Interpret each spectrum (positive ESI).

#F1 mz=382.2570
70.0652 24
88.0756 999 C4H10NO+
106.0862 31
182.0494 45
194.0499 28
220.0432 23
221.1170 39
250.1122 318
251.8082 23
284.2947 27
285.8304 23
321.2069 29
326.1959 116 C17H28NO5+ (loss of C4H8)
382.2599 558 precursor
Interpretation: C21H36NO5+; most likely C21H35NO5 as [M+H]+. No structure assigned. A better scan would help confirm this. Eluted at 4.8 min.

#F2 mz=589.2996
107.0673 17
255.1487 37
297.1213 87
346.1901 19
362.2214 25
370.1915 119 C24H24N3O+
376.2407 24
392.1935 28
406.2116 423 C24H28N3O3+
420.2274 677 C25H30N3O3+
420.3493 20
421.2354 999 C25H31N3O3+•
422.2435 35
464.2182 225 C26H30N3O5+
Interpretation: Tentative composition C33H41N4O6+. A better scan would help confirm this. Eluted at 4.8 min.

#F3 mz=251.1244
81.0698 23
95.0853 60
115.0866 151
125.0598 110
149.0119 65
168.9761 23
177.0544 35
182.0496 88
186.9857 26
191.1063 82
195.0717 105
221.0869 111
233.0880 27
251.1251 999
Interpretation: Ion formula C12H20NaO4+; adduct and structure open. A better scan would help confirm this. Eluted at 4.8 min.

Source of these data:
Species: Hylobates lar
Instrument: Q Exactive
Preparation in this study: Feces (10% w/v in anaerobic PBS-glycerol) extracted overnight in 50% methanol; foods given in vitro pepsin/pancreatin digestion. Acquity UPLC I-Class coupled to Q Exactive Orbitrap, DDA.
Run details: method: LC-MS/MS, Q Exactive, DDA; material: feces; extract: 50% methanol
Project: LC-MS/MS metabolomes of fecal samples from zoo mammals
